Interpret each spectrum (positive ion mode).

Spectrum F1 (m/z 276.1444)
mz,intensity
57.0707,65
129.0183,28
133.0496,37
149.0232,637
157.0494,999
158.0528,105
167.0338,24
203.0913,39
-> Ion formula probably C12H22NO6+. RT = 924 s.
Peaks: m/z 57.0707 C4H9+ | m/z 149.0232 C8H5O3+ | m/z 157.0494 C7H9O4+

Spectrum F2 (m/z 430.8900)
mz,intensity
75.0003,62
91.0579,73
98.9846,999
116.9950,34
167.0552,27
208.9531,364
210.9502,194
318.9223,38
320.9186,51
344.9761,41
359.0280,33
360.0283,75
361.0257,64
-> Likely inorganic or metal-containing ion. RT = 909 s

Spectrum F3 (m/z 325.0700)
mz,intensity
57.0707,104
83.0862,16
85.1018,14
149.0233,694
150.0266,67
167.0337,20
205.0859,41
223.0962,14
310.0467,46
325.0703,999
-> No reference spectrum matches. Tentative formulas, best first: C12H14N4O5P+ 0.12. By mass alone: 57.0707 C4H9+. RT = 1141 s

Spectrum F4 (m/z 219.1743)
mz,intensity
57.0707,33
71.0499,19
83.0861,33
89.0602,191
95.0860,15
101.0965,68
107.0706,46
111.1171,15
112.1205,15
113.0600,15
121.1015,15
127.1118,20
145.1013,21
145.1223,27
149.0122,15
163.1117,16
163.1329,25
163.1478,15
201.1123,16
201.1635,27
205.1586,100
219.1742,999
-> Ion formula probably C15H23O+. RT = 837 s.
Peaks: m/z 57.0707 C4H9+ | m/z 71.0499 C4H7O+ | m/z 83.0861 C6H11+ | m/z 95.0860 C7H11+ | m/z 101.0965 C6H13O+ | m/z 111.1171 C8H15+ | m/z 121.1015 C9H13+ | m/z 127.1118 C8H15O+ | m/z 145.1013 C11H13+ | m/z 163.1117 C11H15O+ | m/z 163.1478 C12H19+ | m/z 201.1635 C15H21+ | m/z 205.1586 C14H21O+ | m/z 219.1742 C15H23O+ (precursor)

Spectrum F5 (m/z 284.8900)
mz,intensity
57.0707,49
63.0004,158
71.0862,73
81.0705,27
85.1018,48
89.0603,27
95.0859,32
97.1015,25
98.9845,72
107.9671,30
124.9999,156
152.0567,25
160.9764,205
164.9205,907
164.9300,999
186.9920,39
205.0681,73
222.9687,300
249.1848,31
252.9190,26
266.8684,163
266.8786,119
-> Likely inorganic or metal-containing ion. RT = 234 s

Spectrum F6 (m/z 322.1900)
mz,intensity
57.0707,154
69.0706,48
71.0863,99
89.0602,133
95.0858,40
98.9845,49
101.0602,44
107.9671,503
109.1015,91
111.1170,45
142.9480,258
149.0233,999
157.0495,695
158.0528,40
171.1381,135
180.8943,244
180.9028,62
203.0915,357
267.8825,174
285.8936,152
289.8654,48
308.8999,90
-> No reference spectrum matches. Formula: undetermined. By mass alone: 109.1015 C8H13+, 89.0602 C4H9O2+, 71.0863 C5H11+, 57.0707 C4H9+. RT = 239 s

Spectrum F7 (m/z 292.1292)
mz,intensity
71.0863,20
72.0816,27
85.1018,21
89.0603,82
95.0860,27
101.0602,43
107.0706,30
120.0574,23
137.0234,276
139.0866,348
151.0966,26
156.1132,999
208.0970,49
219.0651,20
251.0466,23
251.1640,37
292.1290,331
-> Ion formula probably C14H18N3O4+. RT = 1322 s.
Peaks: m/z 101.0602 C5H9O2+ | m/z 137.0234 C7H5O3+ | m/z 139.0866 C7H11N2O+ | m/z 156.1132 C7H14N3O+ | m/z 208.0970 C11H14NO3+ | m/z 292.1290 C14H18N3O4+ (precursor)

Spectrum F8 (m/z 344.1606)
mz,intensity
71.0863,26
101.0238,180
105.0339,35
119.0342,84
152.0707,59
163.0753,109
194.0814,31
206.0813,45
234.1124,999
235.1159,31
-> Ion formula probably C18H22N3O4+. RT = 1452 s.
Peaks: m/z 101.0238 C4H5O3+ | m/z 119.0342 C4H7O4+ | m/z 152.0707 C8H10NO2+ | m/z 163.0753 C10H11O2+ | m/z 206.0813 C11H12NO3+ | m/z 234.1124 C13H16NO3+

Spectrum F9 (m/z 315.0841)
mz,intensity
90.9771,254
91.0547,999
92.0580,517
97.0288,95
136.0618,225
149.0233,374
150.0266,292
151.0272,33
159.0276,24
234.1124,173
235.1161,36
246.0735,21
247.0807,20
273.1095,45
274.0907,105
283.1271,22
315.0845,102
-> Ion formula probably C15H16NaO6+. RT = 193 s

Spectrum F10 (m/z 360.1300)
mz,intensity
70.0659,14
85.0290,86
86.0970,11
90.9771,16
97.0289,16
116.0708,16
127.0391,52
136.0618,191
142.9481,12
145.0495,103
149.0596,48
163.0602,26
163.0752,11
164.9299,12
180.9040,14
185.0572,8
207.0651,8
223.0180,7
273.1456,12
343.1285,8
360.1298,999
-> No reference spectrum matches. Formula: undetermined. By mass alone: 127.0391 C6H7O3+, 116.0708 C5H10NO2+, 97.0289 C5H5O2+, 86.0970 C5H12N+, 85.0290 C4H5O2+, 70.0659 C4H8N+. RT = 200 s

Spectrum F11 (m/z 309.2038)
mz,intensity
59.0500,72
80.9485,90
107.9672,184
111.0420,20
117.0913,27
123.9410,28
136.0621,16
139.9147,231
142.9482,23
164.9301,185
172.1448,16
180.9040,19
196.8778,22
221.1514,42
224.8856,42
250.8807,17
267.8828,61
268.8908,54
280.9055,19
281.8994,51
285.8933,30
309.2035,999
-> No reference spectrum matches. Formula: undetermined. By mass alone: 172.1448 C8H18N3O+, 136.0621 C5H6N5+, 117.0913 C6H13O2+, 59.0500 C3H7O+. RT = 221 s

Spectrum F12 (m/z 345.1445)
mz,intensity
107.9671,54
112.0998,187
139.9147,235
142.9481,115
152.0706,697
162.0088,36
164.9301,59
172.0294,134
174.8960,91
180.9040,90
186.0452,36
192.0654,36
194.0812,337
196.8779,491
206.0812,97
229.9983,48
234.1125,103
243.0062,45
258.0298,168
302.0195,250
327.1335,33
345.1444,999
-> C18H21N2O5+; most likely C18H20N2O5 as [M+H]+. No structure assigned. RT = 231 s

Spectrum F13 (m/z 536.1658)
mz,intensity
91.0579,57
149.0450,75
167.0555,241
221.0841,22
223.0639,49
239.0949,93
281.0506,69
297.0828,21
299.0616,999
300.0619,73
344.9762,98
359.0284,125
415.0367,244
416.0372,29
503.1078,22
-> Likely siloxane background ion. RT = 1425 s

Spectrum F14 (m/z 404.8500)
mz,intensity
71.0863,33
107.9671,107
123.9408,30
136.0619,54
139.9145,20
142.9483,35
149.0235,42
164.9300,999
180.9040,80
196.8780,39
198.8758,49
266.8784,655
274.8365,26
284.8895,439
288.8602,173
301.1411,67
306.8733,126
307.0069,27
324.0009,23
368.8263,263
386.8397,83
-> Likely inorganic or metal-containing ion. RT = 225 s

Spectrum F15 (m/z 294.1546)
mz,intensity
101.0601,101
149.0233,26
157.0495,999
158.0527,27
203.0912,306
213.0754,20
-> Likely Triethyl citrate, CCOC(=O)CC(O)(CC(=O)OCC)C(=O)OCC or a close isomer (C12H20O7, [M+NH4]+). Class: Carboxylic acids and derivatives. RT = 383 s.
Possible structures for C12H20O7 [M+NH4]+ (probability): 0.43 Triethyl citrate, CCOC(=O)CC(O)(CC(=O)OCC)C(=O)OCC | 0.57 none of these
Peaks: m/z 101.0601 C5H9O2+ | m/z 157.0495 C7H9O4+ | m/z 203.0912 C9H15O5+

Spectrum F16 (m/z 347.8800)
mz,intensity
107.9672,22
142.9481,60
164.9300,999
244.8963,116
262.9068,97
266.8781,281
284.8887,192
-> Likely inorganic or metal-containing ion. RT = 222 s

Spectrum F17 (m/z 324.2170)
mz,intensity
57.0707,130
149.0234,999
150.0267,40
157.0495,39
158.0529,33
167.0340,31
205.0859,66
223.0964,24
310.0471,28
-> [M+NH4]+ of C18H26O4; a weak lead is 2-O-(3-methylbutyl) 1-O-pentyl benzene-1,2-dicarboxylate, CCCCCOC(=O)c1ccccc1C(=O)OCCC(C)C or something close to it. Class: Benzene and substituted derivatives. RT = 1098 s.
Peaks: m/z 57.0707 C4H9+ | m/z 149.0234 C8H5O3+

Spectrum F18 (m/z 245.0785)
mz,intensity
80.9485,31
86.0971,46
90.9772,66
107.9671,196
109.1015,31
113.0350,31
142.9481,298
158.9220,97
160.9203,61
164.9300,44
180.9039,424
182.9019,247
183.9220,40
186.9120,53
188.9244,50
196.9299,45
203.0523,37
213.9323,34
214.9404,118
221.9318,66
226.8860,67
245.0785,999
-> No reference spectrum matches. Formula: undetermined. By mass alone: 113.0350 C4H5N2O2+, 109.1015 C8H13+, 86.0971 C5H12N+. RT = 222 s

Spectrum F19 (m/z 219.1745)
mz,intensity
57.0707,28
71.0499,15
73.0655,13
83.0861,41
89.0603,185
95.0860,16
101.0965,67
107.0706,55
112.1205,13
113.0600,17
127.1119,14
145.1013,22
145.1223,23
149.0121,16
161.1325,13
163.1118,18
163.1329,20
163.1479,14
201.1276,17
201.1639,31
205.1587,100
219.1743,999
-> Ion formula probably C15H23O+. RT = 682 s.
Peaks: m/z 57.0707 C4H9+ | m/z 71.0499 C4H7O+ | m/z 73.0655 C4H9O+ | m/z 83.0861 C6H11+ | m/z 95.0860 C7H11+ | m/z 101.0965 C6H13O+ | m/z 127.1119 C8H15O+ | m/z 145.1013 C11H13+ | m/z 161.1325 C12H17+ | m/z 163.1118 C11H15O+ | m/z 163.1479 C12H19+ | m/z 201.1639 C15H21+ | m/z 205.1587 C14H21O+ | m/z 219.1743 C15H23O+ (precursor)

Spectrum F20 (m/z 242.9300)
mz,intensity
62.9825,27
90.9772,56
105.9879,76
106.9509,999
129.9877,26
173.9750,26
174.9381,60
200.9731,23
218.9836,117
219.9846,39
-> Likely inorganic or metal-containing ion. RT = 163 s

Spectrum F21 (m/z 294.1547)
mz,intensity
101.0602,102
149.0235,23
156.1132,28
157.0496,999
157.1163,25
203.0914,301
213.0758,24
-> Likely Triethyl citrate, CCOC(=O)CC(O)(CC(=O)OCC)C(=O)OCC or a close isomer (C12H20O7, [M+NH4]+). Class: Carboxylic acids and derivatives. RT = 1321 s.
Possible structures for C12H20O7 [M+NH4]+ (probability): 0.42 Triethyl citrate, CCOC(=O)CC(O)(CC(=O)OCC)C(=O)OCC | 0.58 none of these
Peaks: m/z 101.0602 C5H9O2+ | m/z 157.0496 C7H9O4+ | m/z 203.0914 C9H15O5+

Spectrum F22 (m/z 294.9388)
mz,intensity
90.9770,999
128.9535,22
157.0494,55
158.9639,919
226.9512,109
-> Likely inorganic or metal-containing ion. RT = 173 s

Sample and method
Source: Aspergillus nidulans
Mass spectrometer: Q Exactive
Preparation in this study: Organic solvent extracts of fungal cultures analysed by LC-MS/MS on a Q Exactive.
Genotype: wild type
Extract: organic solvent extract
Strain: FGSC A4
Study: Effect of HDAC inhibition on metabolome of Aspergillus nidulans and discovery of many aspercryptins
Keywords: HDAC inhibition, natural products, Secondary Metabolites, aspercryptin, fellutamide
Accession: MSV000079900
